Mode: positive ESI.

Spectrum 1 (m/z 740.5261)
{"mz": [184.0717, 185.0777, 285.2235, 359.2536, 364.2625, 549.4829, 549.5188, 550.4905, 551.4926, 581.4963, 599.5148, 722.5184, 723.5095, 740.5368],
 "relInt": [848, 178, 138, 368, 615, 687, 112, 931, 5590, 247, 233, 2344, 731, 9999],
 "annotation": ["", "", "", "", "", "", "", "", "", "C39H65O3+", "C36H72O4P+", "", "", ""]}
Interpretation: Ion formula probably C41H75NO8P+. Observed at 5.3 min.

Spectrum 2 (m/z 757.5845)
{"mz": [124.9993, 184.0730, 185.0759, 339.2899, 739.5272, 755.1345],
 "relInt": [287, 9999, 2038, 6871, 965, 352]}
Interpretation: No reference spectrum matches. Candidate ion formulas, none certain: C42H82N2O7P+ (83% of fragment height). Observed at 5.7 min.

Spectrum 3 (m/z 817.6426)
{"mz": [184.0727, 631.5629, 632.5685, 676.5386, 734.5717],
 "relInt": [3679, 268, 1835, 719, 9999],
 "annotation": ["C5H15NO4P+", "", "", "", "C40H81NO8P+"]}
Interpretation: Likely formula C45H86NO8P ([M+NH4]+, ion C45H90N2O8P+). Confidence 0.82. Observed at 6.5 min.

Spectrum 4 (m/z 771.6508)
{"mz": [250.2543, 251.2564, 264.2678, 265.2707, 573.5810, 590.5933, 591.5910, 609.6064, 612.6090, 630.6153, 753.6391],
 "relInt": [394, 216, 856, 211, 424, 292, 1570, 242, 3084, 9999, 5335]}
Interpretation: Tentatively the lipid HexCer 39:1;O2 (C45H87NO8, [M+H]+). The selected precursor is its M+1 isotope peak. Confidence 0.55. Observed at 7.6 min.

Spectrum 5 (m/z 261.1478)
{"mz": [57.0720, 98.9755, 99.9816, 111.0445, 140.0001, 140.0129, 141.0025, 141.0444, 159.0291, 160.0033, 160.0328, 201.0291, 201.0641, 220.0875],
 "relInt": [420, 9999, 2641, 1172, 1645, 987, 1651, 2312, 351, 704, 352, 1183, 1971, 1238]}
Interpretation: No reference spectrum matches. No formula scored well. Fragments with one fitting formula: 111.0445 C6H7O2+. Observed at 7.8 min.

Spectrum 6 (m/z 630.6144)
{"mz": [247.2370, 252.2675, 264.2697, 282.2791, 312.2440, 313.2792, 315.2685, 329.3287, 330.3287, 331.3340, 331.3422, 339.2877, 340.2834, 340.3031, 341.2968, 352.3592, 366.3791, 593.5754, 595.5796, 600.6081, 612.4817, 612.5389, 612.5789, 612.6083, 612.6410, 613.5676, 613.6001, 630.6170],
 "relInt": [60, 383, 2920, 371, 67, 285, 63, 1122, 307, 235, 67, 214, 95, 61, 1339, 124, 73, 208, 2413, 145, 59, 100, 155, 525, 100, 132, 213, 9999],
 "annotation": ["", "C17H34N+", "C18H34N+", "C18H36NO+", "", "", "", "", "C24H42+•", "", "", "", "", "", "", "C23H46NO+", "", "", "C42H75O+", "C41H78NO+", "", "", "", "C42H78NO+", "", "", "", "precursor"]}
Interpretation: Tentatively the lipid Cer 42:2;O2 (C42H81NO3, [M+H-H2O]+). This scan alone may not settle the call. Confidence 0.54. Observed at 7.9 min.

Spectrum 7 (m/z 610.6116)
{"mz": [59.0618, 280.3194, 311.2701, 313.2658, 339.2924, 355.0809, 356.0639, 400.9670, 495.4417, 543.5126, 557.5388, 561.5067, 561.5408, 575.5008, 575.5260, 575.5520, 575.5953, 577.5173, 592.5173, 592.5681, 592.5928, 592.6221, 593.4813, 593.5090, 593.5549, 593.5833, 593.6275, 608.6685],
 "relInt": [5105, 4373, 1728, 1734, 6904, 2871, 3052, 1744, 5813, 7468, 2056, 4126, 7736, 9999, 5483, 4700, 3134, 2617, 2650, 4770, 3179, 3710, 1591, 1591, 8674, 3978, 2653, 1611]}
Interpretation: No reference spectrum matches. No formula scored well. Precursor loses NH3 to 593.5833. Observed at 8.0 min.

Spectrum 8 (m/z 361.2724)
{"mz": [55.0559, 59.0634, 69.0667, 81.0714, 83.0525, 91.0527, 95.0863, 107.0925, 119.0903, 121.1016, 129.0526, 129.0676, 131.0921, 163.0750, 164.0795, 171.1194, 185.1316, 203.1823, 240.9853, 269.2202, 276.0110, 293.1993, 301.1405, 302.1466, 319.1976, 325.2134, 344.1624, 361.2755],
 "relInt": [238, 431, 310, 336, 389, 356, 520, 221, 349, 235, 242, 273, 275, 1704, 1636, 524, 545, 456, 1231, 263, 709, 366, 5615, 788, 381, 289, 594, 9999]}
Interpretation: Ion formula probably C23H37O3+. The call may need more than this one scan. Observed at 8.5 min.

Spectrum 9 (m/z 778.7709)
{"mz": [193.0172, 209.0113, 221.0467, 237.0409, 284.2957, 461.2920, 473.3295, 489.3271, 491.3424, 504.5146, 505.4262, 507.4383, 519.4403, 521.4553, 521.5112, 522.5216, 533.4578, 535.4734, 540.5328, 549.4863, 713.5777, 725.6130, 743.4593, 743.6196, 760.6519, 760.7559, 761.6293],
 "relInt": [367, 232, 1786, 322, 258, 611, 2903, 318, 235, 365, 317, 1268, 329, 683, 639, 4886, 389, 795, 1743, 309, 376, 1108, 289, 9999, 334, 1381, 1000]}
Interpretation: Ion formula probably C50H100NO4+. Observed at 9.7 min.

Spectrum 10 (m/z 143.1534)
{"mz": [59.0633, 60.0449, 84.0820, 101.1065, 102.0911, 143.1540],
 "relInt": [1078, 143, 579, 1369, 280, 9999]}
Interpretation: Likely formula C8H18N2 ([M+H]+, ion C8H19N2+). Observed at 9.8 min.

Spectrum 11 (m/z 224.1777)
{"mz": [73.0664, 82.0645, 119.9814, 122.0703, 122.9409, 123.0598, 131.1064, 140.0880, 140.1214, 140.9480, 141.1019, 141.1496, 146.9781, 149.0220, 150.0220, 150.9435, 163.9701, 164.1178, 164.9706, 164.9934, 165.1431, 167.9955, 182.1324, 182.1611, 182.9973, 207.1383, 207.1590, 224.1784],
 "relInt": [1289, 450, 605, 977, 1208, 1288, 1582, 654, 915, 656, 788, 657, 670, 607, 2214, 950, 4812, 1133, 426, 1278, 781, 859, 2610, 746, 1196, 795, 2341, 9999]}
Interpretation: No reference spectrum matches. No formula scored well. Observed at 9.8 min.

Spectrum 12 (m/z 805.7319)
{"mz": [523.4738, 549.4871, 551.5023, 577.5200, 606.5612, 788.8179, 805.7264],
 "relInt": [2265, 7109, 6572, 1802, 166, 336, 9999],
 "annotation": ["C33H63O4+", "C35H65O4+", "C35H67O4+", "C37H69O4+", "", "", "precursor"]}
Interpretation: Ion formula probably C51H97O6+. Observed at 10.3 min.

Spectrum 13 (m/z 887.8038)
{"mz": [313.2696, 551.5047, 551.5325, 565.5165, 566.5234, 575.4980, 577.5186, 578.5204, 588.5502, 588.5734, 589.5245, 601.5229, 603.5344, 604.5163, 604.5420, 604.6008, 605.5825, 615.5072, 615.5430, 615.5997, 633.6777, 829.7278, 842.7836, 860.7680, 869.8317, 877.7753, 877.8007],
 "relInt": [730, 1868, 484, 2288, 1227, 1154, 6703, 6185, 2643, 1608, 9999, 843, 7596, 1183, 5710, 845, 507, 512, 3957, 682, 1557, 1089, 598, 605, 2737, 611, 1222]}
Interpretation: Ion formula probably C57H107O6+. Observed at 10.5 min.

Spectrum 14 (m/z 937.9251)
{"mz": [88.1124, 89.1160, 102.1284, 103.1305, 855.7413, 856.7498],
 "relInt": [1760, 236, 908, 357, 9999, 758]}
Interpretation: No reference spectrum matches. No formula scored well. Fragments with one fitting formula: 102.1284 C6H16N+, 88.1124 C5H14N+. Observed at 10.6 min.

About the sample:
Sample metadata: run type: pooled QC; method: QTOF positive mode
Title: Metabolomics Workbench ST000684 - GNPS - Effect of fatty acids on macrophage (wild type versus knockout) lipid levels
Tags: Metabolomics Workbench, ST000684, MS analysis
